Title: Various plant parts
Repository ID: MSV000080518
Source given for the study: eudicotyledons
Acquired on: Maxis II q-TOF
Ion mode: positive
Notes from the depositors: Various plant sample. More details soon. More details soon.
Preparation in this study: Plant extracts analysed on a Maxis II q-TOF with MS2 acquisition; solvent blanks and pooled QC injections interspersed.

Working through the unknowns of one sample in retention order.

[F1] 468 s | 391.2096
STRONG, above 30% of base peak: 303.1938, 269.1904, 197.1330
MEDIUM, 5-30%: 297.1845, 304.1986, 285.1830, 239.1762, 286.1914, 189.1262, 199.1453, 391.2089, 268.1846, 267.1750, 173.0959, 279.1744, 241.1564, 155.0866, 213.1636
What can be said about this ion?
Best ion formula, uncertain: C22H31O6+.
Peak assignments: 173.0959 C12H13O+; 189.1262 C13H17O+; 197.1330 C15H17+; 213.1636 C16H21+; 267.1750 C19H23O+; 269.1904 C19H25O+; 279.1744 C20H23O+; 285.1830 C19H25O2+; 286.1914 C19H26O2+•; 297.1845 C20H25O2+ (loss of C2H6O4); 303.1938 C19H27O3+ (loss of C3H4O3); 391.2089 precursor

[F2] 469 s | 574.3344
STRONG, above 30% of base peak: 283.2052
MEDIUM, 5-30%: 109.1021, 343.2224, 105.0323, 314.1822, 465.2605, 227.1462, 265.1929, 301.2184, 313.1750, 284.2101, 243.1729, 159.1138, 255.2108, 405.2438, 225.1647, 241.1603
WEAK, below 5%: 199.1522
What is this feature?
Likely formula C32H44O8 ([M+NH4]+, ion C32H48NO8+). A better scan would help confirm this.
Peak assignments: 105.0323 C7H5O+; 243.1729 C17H23O+; 255.2108 C19H27+; 265.1929 C20H25+; 283.2052 C20H27O+; 465.2605 C29H37O5+

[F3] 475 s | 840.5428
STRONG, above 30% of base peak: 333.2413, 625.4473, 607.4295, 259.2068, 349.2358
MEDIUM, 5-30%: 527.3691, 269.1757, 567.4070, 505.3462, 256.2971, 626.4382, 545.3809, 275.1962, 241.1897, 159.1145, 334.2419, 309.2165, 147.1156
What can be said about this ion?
No confident match or formula.

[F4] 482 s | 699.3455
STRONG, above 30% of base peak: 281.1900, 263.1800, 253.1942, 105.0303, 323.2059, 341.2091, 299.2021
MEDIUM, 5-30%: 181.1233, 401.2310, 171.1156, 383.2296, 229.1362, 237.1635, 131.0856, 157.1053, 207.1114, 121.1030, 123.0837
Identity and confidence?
By mass alone: 171.1156 C13H15+, 131.0856 C10H11+.

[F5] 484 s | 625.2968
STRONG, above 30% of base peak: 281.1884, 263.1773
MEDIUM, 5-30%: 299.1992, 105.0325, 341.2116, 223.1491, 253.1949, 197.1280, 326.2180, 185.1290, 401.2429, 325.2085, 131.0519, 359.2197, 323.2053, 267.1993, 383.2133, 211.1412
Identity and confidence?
Likely formula C35H44O10 ([M+H]+, ion C35H45O10+). Likely class: Prenol lipids.
Peak assignments: 105.0325 C7H5O+; 253.1949 C19H25+; 263.1773 C20H23+; 281.1884 C20H25O+; 299.1992 C20H27O2+; 323.2053 C15H31O7+; 341.2116 C22H29O3+; 359.2197 C22H31O4+

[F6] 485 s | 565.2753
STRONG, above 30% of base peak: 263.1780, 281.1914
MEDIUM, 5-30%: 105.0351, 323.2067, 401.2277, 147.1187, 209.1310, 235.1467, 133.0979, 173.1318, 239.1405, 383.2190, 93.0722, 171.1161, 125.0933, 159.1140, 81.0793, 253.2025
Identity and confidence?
Best ion formula, uncertain: C33H41O8+. Likely class: Prenol lipids.
Peak assignments: 171.1161 C13H15+; 173.1318 C13H17+; 209.1310 C16H17+; 235.1467 C18H19+; 263.1780 C20H23+; 323.2067 C15H31O7+; 383.2190 C24H31O4+; 401.2277 C31H29+

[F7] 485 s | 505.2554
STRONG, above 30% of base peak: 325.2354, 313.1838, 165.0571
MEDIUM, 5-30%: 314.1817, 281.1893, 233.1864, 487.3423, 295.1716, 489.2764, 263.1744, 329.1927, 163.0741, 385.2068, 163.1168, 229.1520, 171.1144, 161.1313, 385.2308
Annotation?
Unknown.

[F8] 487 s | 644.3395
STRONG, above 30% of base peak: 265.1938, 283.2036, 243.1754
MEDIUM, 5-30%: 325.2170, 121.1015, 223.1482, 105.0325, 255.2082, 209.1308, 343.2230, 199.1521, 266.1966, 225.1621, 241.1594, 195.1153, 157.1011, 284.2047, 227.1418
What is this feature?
Likely formula C35H46O10 ([M+NH4]+, ion C35H50NO10+).
Peak assignments: 105.0325 C7H5O+; 157.1011 C12H13+; 195.1153 C15H15+; 209.1308 C16H17+; 223.1482 C17H19+; 225.1621 C17H21+; 227.1418 C16H19O+; 241.1594 C17H21O+; 265.1938 C20H25+; 283.2036 C20H27O+; 325.2170 C22H29O2+
